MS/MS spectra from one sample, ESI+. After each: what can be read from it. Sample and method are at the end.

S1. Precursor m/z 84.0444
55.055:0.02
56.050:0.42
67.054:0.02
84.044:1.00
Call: C4H6NO+; most likely C4H5NO as [M+H]+. No structure assigned. tR 5.8 min.
Peak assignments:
56.050 C3H6N+ (loss of CO)
84.044 C4H6NO+ (precursor)

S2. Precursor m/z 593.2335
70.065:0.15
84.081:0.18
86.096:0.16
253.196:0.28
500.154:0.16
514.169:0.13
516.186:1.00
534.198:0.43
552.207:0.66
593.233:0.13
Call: Small ions: 86.096 C5H12N+, 84.081 C5H10N+, 70.065 C4H8N+. Commonly read as 86.096 (leucine or isoleucine immonium), 84.081 (lysine or pipecolate immonium), 70.065 (proline immonium), though other structures fit. Formula candidates: C28H37N2O12+ (86% of fragment height). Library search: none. tR 6.1 min.

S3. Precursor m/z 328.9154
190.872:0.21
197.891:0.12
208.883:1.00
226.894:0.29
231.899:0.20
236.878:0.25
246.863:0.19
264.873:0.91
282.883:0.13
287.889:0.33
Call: Reads as inorganic or metal-containing ion. tR 6.0 min.

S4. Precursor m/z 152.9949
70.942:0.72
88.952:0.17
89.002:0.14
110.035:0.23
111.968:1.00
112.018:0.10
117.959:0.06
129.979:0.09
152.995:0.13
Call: Reads as inorganic or metal-containing ion. This scan alone may not settle the call. tR 6.0 min.

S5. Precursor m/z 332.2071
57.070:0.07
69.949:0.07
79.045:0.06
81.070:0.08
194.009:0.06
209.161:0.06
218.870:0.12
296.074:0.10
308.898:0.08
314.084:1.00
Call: Small ions: 81.070 C6H9+, 57.070 C4H9+. Formula: undetermined. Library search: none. tR 6.1 min.

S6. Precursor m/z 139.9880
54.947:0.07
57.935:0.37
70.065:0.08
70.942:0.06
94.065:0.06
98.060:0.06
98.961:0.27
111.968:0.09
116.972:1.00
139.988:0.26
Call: Reads as inorganic or metal-containing ion. This scan alone may not settle the call. tR 6.0 min.

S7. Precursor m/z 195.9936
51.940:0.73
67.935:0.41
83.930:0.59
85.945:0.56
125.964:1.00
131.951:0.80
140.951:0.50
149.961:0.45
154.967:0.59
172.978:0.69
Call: Reads as inorganic or metal-containing ion. tR 5.7 min.

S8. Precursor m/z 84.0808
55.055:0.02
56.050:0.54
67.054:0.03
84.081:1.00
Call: Composition C5H10N+; not identified further. This scan alone may not settle the call. tR 6.1 min.
Peak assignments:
55.055 C4H7+ (loss of CH3N)
56.050 C3H6N+ (loss of C2H4)
67.054 C5H7+ (loss of NH3)
84.081 C5H10N+ (precursor)

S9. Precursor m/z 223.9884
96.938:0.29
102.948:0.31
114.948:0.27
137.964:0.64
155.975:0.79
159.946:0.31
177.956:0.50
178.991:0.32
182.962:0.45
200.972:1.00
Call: Reads as inorganic or metal-containing ion. tR 5.7 min.

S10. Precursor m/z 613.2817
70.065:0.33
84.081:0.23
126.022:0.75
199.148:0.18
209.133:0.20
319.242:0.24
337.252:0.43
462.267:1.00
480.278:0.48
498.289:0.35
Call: Composition C26H49N2O10S2+; not identified further. tR 6.1 min.
Peak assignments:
70.065 C4H8N+
84.081 C5H10N+
126.022 C2H8NO3S+
199.148 C15H19+
209.133 C16H17+

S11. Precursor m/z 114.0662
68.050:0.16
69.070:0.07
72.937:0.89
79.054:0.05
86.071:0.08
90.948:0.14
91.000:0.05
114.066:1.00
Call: Tentative composition C4H8N3O+. tR 6.0 min.

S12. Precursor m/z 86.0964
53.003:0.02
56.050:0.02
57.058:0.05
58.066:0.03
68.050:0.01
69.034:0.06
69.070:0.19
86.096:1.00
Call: C5H12N+; most likely C5H11N as [M+H]+. No structure assigned. tR 6.0 min.
Peak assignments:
56.050 C3H6N+ (loss of C2H6)
58.066 C3H8N+ (loss of C2H4)
69.070 C5H9+ (loss of NH3)
86.096 C5H12N+ (precursor)

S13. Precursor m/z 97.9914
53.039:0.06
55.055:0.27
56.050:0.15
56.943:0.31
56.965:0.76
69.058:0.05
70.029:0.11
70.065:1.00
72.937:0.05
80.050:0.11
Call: Formula: undetermined. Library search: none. tR 5.9 min.

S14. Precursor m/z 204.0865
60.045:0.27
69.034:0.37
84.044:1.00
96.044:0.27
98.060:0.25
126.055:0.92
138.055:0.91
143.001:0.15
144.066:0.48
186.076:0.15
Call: Likely N-acetylglucosamine, CC(=O)NC1C(O)OC(CO)C(O)C1O or a close isomer (C8H15NO6, [M+H-H2O]+). tR 6.1 min.
Chance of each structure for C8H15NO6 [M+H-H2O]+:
0.22 N-acetylglucosamine, CC(=O)NC1C(O)OC(CO)C(O)C1O
0.05 N-Acetyl-D-Mannosamine, CC(=O)NC(C=O)C(O)C(O)C(O)CO
0.73 not listed
Peak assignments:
60.045 C2H6NO+
69.034 C4H5O+
84.044 C4H6NO+
96.044 C5H6NO+
98.060 C5H8NO+
126.055 C6H8NO2+ (loss of C2H6O3)
138.055 C7H8NO2+ (loss of CH6O3)
144.066 C6H10NO3+ (loss of C2H4O2)
186.076 C8H12NO4+ (loss of H2O)

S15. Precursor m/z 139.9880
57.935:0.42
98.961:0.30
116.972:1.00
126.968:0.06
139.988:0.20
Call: Reads as inorganic or metal-containing ion. This scan alone may not settle the call. tR 5.9 min.

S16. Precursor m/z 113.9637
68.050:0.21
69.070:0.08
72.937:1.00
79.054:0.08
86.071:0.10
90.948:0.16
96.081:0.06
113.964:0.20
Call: Probably not a sample metabolite as such: iron adduct ion, FeC2H4NO+. tR 6.1 min.

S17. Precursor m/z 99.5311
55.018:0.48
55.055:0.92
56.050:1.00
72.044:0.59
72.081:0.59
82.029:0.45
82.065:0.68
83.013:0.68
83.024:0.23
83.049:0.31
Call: Formula: undetermined. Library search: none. tR 6.1 min.

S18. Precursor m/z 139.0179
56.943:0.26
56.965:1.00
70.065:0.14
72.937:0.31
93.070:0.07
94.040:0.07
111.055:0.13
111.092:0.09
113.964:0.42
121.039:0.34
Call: Reads as inorganic or metal-containing ion. This scan alone may not settle the call. tR 6.1 min.

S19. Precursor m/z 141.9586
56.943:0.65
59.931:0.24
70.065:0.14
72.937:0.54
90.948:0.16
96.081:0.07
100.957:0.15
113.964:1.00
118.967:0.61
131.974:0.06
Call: Reads as inorganic or metal-containing ion. tR 5.9 min.

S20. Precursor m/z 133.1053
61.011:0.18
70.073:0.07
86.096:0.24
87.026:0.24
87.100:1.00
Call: Neutral losses: CH2O2 to 87.100. Formula: undetermined. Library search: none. tR 6.1 min.

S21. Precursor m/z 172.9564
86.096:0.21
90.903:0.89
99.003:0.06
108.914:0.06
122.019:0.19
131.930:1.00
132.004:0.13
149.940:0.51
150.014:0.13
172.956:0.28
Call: Reads as inorganic or metal-containing ion. tR 6.0 min.

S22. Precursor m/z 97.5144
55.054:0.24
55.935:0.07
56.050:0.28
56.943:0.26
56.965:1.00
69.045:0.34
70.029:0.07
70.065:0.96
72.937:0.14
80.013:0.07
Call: Formula: undetermined. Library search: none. tR 5.9 min.

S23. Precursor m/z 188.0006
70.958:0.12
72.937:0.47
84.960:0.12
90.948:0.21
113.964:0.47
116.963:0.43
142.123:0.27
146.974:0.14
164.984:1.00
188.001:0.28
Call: Reads as inorganic or metal-containing ion. tR 6.2 min.

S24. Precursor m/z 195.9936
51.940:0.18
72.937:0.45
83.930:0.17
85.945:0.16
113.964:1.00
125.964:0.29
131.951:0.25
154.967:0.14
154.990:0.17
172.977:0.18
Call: Reads as inorganic or metal-containing ion. tR 5.9 min.

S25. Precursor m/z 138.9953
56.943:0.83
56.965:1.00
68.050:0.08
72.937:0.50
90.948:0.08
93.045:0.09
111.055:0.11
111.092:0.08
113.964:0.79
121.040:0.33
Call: Reads as inorganic or metal-containing ion. tR 6.0 min.

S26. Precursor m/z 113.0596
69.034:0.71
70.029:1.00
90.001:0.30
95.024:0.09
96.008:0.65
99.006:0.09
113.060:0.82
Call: Composition C6H9O2+; not identified further. tR 6.0 min.

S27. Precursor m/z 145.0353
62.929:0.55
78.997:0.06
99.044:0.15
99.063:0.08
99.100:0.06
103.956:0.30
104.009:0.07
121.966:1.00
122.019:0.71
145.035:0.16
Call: Reads as inorganic or metal-containing ion. This scan alone may not settle the call. tR 6.1 min.

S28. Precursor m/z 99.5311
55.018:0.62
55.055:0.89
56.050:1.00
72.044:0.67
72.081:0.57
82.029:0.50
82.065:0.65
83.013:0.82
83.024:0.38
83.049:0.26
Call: Formula: undetermined. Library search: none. tR 6.0 min.

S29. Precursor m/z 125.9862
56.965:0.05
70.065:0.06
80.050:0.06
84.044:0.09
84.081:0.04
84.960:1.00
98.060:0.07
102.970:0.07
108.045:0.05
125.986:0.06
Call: Probably not a sample metabolite as such: calcium adduct ion, CaC3H4NO2+. tR 6.1 min.

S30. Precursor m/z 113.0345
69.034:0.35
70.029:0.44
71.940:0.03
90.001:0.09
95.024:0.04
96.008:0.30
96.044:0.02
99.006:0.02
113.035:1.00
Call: Tentatively Uracil, O=c1cc[nH]c(=O)[nH]1 or a related isomer (C4H4N2O2, [M+H]+). tR 6.2 min.
Chance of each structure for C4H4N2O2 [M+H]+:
0.41 Uracil, O=c1cc[nH]c(=O)[nH]1
0.59 not listed
Peak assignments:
70.029 C3H4NO+ (loss of HNCO)
95.024 C4H3N2O+ (loss of H2O)
96.008 C4H2NO2+ (loss of NH3)
113.035 C4H5N2O2+ (precursor)

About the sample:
Mass spectrometer: Q Exactive
Run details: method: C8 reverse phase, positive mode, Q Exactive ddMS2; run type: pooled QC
Data set: Mice GIMap Small-Intestine Positive
Repository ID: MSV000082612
